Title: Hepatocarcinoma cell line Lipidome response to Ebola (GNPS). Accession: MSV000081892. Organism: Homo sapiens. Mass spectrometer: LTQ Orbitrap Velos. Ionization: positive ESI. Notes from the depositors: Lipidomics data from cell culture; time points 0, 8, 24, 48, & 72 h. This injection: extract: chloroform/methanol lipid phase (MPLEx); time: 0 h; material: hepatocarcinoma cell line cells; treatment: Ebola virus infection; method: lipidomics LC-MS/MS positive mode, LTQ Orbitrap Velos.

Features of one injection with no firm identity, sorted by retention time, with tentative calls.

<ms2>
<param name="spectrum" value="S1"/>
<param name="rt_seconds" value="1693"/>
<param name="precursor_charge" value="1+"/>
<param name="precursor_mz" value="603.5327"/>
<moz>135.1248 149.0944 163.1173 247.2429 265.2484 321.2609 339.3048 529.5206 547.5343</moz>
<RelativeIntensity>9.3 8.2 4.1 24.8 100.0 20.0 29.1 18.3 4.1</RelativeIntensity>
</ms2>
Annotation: Tentative composition C39H71O4+. Some main peaks are unassigned, so the spectrum may be mixed.

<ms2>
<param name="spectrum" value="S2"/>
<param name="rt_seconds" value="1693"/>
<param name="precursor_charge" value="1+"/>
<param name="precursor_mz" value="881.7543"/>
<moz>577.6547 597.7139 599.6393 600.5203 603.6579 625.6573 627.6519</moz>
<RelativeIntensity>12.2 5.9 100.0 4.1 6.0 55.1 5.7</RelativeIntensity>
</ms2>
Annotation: Composition C55H102NaO6+; not identified further. A better scan would help confirm this.

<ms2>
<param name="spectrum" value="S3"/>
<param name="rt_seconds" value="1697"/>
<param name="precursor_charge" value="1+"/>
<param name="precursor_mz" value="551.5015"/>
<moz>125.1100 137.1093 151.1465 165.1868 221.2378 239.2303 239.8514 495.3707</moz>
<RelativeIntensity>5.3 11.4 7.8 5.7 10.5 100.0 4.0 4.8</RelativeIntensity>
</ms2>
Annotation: Tentative composition C35H67O4+. A better scan would help confirm this. Some main peaks are unassigned, so the spectrum may be mixed.

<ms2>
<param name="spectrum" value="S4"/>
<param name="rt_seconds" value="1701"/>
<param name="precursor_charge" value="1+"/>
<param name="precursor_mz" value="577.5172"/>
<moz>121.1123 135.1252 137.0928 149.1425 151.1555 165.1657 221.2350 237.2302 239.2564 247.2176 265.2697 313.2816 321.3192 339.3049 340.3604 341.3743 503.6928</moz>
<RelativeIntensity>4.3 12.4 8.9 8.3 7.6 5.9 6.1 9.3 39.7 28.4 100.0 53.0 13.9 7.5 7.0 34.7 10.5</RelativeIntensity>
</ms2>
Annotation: Composition C37H69O4+; not identified further. A better scan would help confirm this. Some main peaks are unassigned, so the spectrum may be mixed.

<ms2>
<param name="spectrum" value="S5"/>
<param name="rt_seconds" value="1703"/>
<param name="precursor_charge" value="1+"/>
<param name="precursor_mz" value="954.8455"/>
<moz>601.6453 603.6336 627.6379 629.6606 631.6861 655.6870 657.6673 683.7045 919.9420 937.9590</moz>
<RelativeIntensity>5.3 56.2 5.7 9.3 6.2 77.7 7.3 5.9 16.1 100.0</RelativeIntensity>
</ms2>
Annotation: Tentative composition C61H112NO6+. A better scan would help confirm this.

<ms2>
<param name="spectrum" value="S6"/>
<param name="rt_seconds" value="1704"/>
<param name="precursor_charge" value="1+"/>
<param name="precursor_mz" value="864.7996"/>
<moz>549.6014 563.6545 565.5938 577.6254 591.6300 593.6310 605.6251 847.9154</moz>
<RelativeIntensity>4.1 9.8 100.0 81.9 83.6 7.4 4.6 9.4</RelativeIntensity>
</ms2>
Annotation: Tentative composition C54H106NO6+. A better scan would help confirm this.

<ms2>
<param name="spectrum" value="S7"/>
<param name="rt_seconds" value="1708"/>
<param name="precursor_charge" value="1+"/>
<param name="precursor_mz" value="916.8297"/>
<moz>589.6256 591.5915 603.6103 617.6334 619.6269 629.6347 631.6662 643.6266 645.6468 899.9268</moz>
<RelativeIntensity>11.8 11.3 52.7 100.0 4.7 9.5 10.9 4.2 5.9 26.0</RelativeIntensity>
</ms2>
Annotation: Tentative composition C58H110NO6+.

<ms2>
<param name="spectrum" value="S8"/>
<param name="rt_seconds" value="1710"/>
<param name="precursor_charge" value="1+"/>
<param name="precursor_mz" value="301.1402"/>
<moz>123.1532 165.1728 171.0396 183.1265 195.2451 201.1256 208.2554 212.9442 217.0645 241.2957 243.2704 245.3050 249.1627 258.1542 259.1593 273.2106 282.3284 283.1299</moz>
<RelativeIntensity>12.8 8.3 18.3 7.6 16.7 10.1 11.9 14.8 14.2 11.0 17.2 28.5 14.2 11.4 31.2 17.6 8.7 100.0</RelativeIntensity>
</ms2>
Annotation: Tentative composition C16H22NaO4+. Some main peaks are unassigned, so the spectrum may be mixed.

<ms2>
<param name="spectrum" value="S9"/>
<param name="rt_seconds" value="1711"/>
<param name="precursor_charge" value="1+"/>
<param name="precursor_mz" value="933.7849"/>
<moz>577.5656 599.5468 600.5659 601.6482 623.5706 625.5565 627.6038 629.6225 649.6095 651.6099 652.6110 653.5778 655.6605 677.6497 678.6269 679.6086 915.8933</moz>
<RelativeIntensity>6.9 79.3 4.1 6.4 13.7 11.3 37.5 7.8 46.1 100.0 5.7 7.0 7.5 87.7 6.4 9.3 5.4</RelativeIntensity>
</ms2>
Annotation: Tentative composition C59H106NaO6+. A better scan would help confirm this.

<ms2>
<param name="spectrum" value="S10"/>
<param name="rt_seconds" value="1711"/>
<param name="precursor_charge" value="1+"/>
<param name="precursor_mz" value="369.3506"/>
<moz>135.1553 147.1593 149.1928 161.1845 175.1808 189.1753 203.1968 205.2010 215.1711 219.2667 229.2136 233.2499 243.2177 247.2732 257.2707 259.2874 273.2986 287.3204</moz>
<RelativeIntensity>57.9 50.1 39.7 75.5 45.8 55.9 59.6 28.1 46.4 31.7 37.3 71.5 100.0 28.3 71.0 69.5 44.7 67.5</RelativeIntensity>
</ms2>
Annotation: Composition C27H45+; not identified further. A better scan would help confirm this. Some main peaks are unassigned, so the spectrum may be mixed.

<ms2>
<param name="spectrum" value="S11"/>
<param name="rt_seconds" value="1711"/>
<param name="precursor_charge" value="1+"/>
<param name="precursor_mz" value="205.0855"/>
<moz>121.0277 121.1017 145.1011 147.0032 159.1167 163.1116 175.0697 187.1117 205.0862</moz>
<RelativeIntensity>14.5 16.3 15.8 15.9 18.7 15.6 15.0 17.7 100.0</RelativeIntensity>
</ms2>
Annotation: Tentative composition C12H13O3+.

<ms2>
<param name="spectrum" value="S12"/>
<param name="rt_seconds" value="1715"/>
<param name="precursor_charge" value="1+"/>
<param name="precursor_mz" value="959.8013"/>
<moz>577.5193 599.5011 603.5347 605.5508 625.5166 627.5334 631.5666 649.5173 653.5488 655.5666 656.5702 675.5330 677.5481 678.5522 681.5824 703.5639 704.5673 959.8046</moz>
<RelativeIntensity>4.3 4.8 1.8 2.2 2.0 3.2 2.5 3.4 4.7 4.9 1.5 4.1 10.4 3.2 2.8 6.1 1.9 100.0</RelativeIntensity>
<ann>"C37H69O4+" "C37H68NaO4+" "C39H71O4+" "C39H73O4+" "C39H70NaO4+" "" "C41H75O4+" "" "" "C43H75O4+" "" "C43H72NaO4+" "C43H74NaO4+" "" "C45H77O4+" "C45H76NaO4+" "" "C61H108NaO6+ precursor"</ann>
</ms2>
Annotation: Tentative composition C61H108NaO6+.

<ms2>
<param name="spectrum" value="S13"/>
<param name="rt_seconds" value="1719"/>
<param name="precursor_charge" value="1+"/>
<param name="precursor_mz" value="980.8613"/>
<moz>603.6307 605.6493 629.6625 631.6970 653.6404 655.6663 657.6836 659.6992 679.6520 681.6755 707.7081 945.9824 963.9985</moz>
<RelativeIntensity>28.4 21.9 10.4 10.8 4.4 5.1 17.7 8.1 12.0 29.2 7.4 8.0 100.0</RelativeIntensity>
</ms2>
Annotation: Tentative composition C63H114NO6+.

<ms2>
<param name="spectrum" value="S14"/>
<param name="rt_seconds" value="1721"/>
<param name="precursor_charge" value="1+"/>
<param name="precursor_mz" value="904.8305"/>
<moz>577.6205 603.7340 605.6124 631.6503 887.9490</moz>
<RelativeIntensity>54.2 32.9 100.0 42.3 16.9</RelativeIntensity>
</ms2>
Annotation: Tentative composition C57H110NO6+. A better scan would help confirm this.

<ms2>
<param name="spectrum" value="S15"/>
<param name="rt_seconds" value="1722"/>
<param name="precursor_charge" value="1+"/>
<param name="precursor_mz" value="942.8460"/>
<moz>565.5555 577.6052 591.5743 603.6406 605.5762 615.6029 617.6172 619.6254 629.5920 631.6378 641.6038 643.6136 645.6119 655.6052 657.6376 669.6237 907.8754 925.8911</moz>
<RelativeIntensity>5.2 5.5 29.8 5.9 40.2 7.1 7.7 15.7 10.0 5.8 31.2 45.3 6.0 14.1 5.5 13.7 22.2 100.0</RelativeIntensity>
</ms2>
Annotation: Tentative composition C60H112NO6+.
